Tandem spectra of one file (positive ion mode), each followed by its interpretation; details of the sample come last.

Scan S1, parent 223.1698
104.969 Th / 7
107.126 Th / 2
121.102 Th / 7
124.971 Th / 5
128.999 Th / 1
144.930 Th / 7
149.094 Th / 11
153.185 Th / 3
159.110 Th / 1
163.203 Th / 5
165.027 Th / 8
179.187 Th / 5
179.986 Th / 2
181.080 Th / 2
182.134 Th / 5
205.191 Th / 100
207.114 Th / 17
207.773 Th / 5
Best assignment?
Best ion formula, uncertain: C14H23O2+. A better scan would help confirm this. Some main peaks are unassigned, so the spectrum may be mixed. RT 740 s.

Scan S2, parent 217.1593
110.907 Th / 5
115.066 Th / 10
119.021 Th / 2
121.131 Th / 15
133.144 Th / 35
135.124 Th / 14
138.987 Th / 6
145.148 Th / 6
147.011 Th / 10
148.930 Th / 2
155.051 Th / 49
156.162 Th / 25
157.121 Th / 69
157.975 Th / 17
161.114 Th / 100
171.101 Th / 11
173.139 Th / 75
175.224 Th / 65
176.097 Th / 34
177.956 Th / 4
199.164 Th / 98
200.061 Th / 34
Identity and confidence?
Ion formula C15H21O+; adduct and structure open. A better scan would help confirm this. Some main peaks are unassigned, so the spectrum may be mixed. RT 765 s.

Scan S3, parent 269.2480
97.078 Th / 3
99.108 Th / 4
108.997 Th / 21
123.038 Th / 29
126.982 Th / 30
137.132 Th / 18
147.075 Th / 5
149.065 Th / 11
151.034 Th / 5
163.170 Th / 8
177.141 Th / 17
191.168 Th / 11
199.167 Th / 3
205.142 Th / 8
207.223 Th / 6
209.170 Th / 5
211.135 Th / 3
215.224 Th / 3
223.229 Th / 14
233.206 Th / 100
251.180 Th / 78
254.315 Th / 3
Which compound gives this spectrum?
Best ion formula, uncertain: C17H33O2+. Some main peaks are unassigned, so the spectrum may be mixed. RT 772 s.

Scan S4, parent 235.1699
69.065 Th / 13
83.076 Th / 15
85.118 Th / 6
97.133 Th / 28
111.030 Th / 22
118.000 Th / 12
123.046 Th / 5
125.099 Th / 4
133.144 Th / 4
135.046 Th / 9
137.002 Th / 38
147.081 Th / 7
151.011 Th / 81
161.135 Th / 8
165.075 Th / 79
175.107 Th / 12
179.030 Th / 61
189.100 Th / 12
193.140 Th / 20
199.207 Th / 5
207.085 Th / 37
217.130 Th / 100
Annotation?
Ion formula C15H23O2+; adduct and structure open. A better scan would help confirm this. Some main peaks are unassigned, so the spectrum may be mixed. RT 794 s.

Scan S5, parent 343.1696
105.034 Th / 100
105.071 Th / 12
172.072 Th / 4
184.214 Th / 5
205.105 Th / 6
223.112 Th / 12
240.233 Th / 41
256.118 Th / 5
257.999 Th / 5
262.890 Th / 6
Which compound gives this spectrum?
Best ion formula, uncertain: C24H23O2+. Another ion of the same compound would help confirm this. (p = 0.52). RT 741 s.
Fragment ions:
  105.034 C7H5O+
  105.071 C8H9+
  223.112 C16H15O+ (C8H8O lost)

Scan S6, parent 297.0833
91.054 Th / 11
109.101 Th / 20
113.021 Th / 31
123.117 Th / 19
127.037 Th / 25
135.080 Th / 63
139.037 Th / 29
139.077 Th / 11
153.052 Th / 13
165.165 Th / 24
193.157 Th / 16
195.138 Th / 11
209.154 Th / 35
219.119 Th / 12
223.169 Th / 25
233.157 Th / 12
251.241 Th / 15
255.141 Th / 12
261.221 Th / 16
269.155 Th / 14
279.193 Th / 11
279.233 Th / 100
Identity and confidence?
By mass alone: 135.080 C9H11O+, 91.054 C7H7+. Formula: undetermined. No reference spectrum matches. RT 719 s.

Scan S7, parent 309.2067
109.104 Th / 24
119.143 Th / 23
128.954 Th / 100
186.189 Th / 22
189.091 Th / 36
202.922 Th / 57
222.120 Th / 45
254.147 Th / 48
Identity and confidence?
Ion formula C18H29O4+; adduct and structure open. A better scan would help confirm this. Some main peaks are unassigned, so the spectrum may be mixed. RT 692 s.

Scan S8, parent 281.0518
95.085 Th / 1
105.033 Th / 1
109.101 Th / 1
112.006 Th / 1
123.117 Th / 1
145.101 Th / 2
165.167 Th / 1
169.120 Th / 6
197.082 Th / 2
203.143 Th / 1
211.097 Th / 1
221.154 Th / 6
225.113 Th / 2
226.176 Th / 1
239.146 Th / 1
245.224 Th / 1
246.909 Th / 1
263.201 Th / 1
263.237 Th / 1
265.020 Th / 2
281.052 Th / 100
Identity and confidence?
Formula: undetermined. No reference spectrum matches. RT 715 s.

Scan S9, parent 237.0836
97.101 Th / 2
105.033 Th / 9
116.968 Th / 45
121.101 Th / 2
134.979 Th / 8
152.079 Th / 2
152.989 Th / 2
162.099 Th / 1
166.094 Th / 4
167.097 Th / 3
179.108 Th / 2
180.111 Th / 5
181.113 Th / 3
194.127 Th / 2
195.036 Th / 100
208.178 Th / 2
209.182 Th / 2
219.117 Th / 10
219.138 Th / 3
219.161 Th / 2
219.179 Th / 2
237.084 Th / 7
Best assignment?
Probably not a sample metabolite as such: calcium adduct ion, CaC8H21O3S+. (p = 0.93). RT 737 s.

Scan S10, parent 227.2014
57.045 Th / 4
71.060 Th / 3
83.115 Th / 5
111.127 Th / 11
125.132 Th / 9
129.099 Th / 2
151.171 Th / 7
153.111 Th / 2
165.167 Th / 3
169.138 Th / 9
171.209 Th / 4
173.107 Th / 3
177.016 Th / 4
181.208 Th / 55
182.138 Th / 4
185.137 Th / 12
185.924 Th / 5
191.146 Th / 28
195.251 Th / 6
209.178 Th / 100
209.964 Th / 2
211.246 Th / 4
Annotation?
Ion formula C14H27O2+; adduct and structure open. A better scan would help confirm this. Some main peaks are unassigned, so the spectrum may be mixed. RT 735 s.

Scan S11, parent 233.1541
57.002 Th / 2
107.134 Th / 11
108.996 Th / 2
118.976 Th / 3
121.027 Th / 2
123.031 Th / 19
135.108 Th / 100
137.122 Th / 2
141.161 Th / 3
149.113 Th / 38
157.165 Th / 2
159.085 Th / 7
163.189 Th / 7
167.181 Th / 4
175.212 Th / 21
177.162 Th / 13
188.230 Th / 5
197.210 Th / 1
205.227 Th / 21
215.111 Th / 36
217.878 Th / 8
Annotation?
Ion formula C15H21O2+; adduct and structure open. A better scan would help confirm this. Some main peaks are unassigned, so the spectrum may be mixed. RT 737 s.

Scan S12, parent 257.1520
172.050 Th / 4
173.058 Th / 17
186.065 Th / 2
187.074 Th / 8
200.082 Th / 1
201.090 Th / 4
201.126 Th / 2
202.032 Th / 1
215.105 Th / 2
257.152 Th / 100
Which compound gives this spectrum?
C15H22NaO2+; most likely C15H22O2 as [M+Na]+. No structure assigned. Another ion of the same compound would help confirm this. (p = 0.89). RT 762 s.
Fragment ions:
  172.050 C9H9NaO2+•
  173.058 C9H10NaO2+ (C6H12 lost)
  187.074 C10H12NaO2+ (C5H10 lost)
  201.090 C11H14NaO2+ (C4H8 lost)
  215.105 C12H16NaO2+ (C3H6 lost)
  257.152 C15H22NaO2+ (precursor)

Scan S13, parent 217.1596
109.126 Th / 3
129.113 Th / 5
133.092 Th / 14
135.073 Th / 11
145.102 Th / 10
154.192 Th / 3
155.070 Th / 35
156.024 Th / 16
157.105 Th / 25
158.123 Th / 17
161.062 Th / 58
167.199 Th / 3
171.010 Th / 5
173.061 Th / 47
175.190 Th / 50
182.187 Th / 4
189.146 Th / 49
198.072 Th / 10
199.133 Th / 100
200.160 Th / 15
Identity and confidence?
Ion formula C15H21O+; adduct and structure open. A better scan would help confirm this. Some main peaks are unassigned, so the spectrum may be mixed. RT 702 s.

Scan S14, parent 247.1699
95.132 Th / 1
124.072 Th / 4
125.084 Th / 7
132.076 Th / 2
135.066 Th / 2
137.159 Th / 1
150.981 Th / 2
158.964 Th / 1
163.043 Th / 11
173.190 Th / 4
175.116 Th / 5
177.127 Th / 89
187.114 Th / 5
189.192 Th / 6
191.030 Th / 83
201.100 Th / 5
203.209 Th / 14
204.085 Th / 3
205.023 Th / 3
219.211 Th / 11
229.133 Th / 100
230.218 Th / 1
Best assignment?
Ion formula C16H23O2+; adduct and structure open. A better scan would help confirm this. Some main peaks are unassigned, so the spectrum may be mixed. RT 719 s.

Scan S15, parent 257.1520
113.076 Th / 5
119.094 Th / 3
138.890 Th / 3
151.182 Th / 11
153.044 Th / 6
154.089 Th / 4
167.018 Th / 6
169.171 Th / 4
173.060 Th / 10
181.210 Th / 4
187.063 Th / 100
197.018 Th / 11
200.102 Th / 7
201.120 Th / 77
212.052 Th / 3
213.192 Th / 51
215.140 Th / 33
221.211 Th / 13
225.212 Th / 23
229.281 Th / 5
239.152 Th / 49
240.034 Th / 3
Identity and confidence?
Ion formula C15H22NaO2+; adduct and structure open. Another ion of the same compound would help confirm this. Some main peaks are unassigned, so the spectrum may be mixed. RT 701 s.

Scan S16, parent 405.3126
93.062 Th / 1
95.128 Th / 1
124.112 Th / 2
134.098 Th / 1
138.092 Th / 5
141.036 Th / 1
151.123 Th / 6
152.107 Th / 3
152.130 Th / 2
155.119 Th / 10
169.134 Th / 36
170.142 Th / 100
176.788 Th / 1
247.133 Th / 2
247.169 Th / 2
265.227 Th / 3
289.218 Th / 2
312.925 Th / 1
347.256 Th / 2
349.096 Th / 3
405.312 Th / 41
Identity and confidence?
By mass alone: 169.134 C9H17N2O+, 155.119 C8H15N2O+, 151.123 C9H15N2+. Tentative formulas, best first: C24H41N2O3+ (score 0.41, explains 71%). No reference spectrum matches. RT 727 s.

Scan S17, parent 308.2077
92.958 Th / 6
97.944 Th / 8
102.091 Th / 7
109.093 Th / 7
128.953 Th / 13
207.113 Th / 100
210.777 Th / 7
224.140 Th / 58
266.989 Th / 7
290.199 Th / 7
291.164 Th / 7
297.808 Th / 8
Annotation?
Formula: undetermined. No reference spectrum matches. RT 699 s.

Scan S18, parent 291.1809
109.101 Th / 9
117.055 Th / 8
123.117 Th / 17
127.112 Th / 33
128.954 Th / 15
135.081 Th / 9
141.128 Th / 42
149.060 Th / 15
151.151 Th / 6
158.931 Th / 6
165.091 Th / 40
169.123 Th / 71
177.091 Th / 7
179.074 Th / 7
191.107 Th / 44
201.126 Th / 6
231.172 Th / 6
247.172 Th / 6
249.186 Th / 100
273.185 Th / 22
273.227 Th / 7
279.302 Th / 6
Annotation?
Best ion formula, uncertain: C14H27O6+. Another ion of the same compound would help confirm this. (p = 0.74). RT 703 s.
Fragment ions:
  109.101 C8H13+ (C6H14O6 lost)
  117.055 C5H9O3+ (C9H18O3 lost)
  123.117 C9H15+ (C5H12O6 lost)
  127.112 C8H15O+ (C6H12O5 lost)
  135.081 C9H11O+ (C5H16O5 lost)
  141.128 C9H17O+ (C5H10O5 lost)
  149.060 C9H9O2+ (C5H18O4 lost)
  169.123 C10H17O2+ (C4H10O4 lost)
  177.091 C11H13O2+ (C3H14O4 lost)
  191.107 C12H15O2+ (C2H12O4 lost)

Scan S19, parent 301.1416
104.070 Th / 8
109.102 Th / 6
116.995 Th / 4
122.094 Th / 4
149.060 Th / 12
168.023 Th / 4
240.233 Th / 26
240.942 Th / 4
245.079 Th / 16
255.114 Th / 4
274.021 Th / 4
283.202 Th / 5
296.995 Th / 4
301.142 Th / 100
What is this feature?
Best ion formula, uncertain: C16H22NaO4+. RT 799 s.

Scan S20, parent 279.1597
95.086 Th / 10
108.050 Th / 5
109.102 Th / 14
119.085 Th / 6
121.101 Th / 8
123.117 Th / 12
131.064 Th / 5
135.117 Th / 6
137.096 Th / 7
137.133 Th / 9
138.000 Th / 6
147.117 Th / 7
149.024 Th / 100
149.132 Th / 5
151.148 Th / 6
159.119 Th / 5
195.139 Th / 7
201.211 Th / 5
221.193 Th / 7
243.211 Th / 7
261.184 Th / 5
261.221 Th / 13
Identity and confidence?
C16H23O4+; most likely C16H22O4 as [M+H]+. No structure assigned. Likely class: Benzene and substituted derivatives. A better scan would help confirm this. (p = 0.92). RT 760 s.
Fragment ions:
  95.086 C7H11+ (C9H12O4 lost)
  109.102 C8H13+ (C8H10O4 lost)
  119.085 C9H11+ (C7H12O4 lost)
  121.101 C9H13+ (C7H10O4 lost)
  123.117 C9H15+ (C7H8O4 lost)
  135.117 C10H15+ (C6H8O4 lost)
  137.096 C9H13O+ (C7H10O3 lost)
  137.133 C10H17+ (C6H6O4 lost)
  147.117 C11H15+ (C5H8O4 lost)
  149.024 C8H5O3+ (C8H18O lost)
  149.132 C11H17+ (C5H6O4 lost)
  151.148 C11H19+ (C5H4O4 lost)
  195.139 C12H19O2+ (C4H4O2 lost)
Candidates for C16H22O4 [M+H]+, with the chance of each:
  18% Dibutyl phthalate, CCCCOC(=O)c1ccccc1C(=O)OCCCC
  10% Diisobutyl phthalate, CC(C)COC(=O)c1ccccc1C(=O)OCC(C)C
  5% MEHP, CCCCC(CC)COC(=O)c1ccccc1C(=O)O
  4% Octyl hydrogen phthalate, CCCCCCCCOC(=O)c1ccccc1C(=O)O
  63% something else

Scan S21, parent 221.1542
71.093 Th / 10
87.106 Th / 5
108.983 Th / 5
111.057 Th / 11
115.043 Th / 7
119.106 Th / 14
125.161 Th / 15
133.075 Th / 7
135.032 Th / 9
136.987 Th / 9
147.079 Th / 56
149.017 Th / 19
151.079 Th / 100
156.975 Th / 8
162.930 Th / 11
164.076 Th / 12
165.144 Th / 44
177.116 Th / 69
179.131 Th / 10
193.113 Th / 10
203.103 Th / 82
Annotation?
Ion formula C14H21O2+; adduct and structure open. A better scan would help confirm this. Some main peaks are unassigned, so the spectrum may be mixed. RT 755 s.

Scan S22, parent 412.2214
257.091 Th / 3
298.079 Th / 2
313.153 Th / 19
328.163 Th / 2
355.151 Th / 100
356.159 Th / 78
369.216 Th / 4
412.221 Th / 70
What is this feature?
Mass differences fit C4H8 to 356.159. Tentative formulas, best first: C21H31N3NaO4+ (score 0.13, explains 100%). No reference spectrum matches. RT 802 s.

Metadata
Species: Homo sapiens
MS platform: LTQ Orbitrap Velos
Preparation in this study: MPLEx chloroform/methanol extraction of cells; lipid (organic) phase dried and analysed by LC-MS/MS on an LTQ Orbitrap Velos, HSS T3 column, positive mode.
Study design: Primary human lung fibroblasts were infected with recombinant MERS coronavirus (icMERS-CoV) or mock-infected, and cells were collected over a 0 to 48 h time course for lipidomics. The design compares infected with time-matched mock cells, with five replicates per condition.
Material: primary lung fibroblasts
Method: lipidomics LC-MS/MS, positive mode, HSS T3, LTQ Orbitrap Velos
Time: 12 h
Treatment: icMERS-CoV infection
Title: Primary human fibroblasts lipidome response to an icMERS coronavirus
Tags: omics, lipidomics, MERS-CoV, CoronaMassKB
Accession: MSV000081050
